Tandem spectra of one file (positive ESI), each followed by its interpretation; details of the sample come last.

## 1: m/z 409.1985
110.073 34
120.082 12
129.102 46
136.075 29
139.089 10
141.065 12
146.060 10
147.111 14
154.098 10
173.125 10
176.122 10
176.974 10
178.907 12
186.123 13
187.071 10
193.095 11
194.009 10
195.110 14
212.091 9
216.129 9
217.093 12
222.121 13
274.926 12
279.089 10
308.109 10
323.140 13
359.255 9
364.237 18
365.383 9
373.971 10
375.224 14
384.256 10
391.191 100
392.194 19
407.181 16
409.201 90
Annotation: By mass alone: 147.111 C6H15N2O2+. No formula scored well. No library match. tR 2.8 min.

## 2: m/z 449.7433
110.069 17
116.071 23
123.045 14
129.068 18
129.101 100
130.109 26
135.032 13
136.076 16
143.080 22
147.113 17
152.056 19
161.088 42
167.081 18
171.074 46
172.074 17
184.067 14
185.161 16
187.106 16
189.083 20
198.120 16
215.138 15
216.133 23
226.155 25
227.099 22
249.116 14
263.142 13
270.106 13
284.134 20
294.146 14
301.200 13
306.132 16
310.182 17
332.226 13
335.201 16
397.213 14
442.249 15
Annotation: By mass alone: 136.076 C8H10NO+, 116.071 C5H10NO2+. No formula scored well. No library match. tR 2.8 min.

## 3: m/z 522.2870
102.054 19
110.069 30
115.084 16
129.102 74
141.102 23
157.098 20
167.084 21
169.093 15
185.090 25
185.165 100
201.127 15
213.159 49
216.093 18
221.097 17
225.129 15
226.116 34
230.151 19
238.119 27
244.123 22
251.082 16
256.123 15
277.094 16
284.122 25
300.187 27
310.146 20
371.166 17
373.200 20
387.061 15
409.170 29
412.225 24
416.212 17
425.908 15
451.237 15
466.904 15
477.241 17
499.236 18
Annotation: By mass alone: 102.054 C4H8NO2+. No formula scored well. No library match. tR 2.9 min.

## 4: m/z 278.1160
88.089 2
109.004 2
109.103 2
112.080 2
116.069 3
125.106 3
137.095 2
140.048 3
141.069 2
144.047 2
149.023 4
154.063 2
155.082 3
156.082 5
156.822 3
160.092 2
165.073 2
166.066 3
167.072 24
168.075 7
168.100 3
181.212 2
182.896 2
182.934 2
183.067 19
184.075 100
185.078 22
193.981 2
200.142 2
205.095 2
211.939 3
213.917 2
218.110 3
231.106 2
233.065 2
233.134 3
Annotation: Candidate ion formulas, none certain: C10H20N3O4S+ 0.21. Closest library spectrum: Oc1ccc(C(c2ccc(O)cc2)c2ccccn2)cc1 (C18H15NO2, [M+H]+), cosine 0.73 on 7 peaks; too weak to name it. tR 3.0 min.

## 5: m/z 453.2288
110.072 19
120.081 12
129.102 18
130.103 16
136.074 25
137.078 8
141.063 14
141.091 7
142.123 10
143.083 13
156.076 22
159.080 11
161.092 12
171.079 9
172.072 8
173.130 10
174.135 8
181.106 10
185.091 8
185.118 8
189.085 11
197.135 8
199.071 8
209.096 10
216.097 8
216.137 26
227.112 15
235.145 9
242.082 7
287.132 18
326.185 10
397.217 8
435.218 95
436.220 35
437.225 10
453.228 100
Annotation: Losses from the precursor: H2O to 435.218. By mass alone: 142.123 C8H16NO+, 120.081 C8H10N+. No formula scored well. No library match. tR 3.1 min.

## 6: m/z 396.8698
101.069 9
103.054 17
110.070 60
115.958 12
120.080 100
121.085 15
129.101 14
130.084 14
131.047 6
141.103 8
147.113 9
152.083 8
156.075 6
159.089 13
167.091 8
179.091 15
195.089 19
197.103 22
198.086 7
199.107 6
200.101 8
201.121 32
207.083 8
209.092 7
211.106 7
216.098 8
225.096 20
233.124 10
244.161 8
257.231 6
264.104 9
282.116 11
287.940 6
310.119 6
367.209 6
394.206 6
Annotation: By mass alone: 120.080 C8H10N+, 103.054 C8H7+, 101.069 C4H9N2O+. No formula scored well. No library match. tR 3.1 min.

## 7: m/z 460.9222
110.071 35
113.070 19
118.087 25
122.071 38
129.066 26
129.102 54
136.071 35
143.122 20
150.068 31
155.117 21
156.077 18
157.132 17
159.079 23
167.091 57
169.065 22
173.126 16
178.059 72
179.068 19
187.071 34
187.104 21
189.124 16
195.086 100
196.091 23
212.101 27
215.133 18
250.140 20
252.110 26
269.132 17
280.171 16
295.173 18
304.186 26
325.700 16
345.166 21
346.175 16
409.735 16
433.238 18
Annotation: By mass alone: 129.102 C6H13N2O+, 118.087 C5H12NO2+. No formula scored well. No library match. tR 3.1 min.

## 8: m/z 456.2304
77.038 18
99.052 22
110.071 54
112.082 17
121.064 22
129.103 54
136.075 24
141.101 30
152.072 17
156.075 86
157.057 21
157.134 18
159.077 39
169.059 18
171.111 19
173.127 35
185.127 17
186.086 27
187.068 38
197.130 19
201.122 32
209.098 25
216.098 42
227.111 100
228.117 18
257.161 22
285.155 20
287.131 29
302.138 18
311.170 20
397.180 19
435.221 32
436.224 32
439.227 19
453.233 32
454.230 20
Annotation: Losses from the precursor: HF to 436.224. By mass alone: 157.134 C8H17N2O+, 129.103 C6H13N2O+. No formula scored well. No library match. tR 3.1 min.

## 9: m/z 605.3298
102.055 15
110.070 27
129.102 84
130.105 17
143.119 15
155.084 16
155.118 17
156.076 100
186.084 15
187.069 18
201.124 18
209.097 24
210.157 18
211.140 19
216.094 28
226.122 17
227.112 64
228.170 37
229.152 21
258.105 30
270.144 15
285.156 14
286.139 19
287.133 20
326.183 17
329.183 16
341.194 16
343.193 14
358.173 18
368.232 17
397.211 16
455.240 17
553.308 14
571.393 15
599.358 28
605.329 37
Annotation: By mass alone: 155.118 C8H15N2O+, 102.055 C4H8NO2+. No formula scored well. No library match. tR 3.3 min.

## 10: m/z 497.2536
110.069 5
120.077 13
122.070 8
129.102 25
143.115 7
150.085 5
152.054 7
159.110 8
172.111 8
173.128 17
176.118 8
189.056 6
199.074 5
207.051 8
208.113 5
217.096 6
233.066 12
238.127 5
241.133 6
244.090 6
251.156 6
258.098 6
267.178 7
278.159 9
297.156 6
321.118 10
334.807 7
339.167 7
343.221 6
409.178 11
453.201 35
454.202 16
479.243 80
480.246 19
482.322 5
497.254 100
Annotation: Losses from the precursor: H2O to 479.243. No formula scored well. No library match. tR 3.3 min.

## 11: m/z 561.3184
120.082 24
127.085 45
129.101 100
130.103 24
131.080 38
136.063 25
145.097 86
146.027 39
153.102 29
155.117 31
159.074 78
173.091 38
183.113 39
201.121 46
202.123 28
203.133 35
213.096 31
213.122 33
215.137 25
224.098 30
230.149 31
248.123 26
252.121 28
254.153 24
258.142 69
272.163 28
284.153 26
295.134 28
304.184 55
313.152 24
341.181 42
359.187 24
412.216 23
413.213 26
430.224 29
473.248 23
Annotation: By mass alone: 153.102 C8H13N2O+, 131.080 C5H11N2O2+. No formula scored well. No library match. tR 3.4 min.

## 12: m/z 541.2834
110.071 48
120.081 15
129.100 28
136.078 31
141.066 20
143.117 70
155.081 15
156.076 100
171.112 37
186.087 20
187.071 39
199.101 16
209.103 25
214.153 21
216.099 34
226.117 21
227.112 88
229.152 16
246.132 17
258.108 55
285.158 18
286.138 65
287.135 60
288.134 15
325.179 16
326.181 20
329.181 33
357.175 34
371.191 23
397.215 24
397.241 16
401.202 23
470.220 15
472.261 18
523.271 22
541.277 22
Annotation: Losses from the precursor: H2O to 523.271. By mass alone: 120.081 C8H10N+. Candidate ion formulas, none certain: C25H41N4O9+ 0.08. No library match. tR 3.4 min.

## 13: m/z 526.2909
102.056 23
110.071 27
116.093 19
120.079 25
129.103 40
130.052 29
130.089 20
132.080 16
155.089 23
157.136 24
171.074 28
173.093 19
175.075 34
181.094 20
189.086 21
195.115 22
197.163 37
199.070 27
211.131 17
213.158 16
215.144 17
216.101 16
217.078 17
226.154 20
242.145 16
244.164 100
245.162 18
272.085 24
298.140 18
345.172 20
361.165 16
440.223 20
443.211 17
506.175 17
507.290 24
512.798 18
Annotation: By mass alone: 132.080 C9H10N+, 129.103 C6H13N2O+, 102.056 C4H8NO2+. No formula scored well. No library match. tR 3.4 min.

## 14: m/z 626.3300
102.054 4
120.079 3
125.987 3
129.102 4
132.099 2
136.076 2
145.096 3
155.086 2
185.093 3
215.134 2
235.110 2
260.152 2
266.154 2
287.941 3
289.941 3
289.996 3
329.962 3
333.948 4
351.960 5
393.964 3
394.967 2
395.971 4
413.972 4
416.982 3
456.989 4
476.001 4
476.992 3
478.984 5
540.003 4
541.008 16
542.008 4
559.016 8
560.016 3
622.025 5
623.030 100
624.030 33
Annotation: Best ion formula, uncertain: C31H44N7O7+. Some main peaks are unassigned, so the spectrum may be mixed. tR 3.5 min.

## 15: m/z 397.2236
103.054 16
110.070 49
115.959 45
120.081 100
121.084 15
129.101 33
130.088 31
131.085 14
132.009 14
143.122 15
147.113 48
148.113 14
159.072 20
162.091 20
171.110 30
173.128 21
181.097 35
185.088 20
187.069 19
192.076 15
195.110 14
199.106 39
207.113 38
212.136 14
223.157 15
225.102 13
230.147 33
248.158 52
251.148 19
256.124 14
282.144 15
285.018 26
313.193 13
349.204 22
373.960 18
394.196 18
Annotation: By mass alone: 131.085 C10H11+, 120.081 C8H10N+, 103.054 C8H7+. No formula scored well. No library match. tR 3.5 min.

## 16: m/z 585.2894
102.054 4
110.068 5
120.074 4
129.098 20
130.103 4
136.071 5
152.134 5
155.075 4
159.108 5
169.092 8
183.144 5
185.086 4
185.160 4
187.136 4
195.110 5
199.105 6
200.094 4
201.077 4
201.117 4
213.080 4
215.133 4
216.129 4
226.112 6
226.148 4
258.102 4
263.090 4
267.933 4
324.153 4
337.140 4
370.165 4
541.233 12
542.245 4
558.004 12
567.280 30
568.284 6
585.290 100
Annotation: Losses from the precursor: H2O to 567.280. By mass alone: 102.054 C4H8NO2+. No formula scored well. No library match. tR 3.6 min.

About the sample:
Organism or sample type: Homo sapiens
Instrument: maXis
Sample: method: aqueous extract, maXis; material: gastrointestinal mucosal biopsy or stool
Study: Human dataset
Tags: Human, Gastrointestinal tract
MassIVE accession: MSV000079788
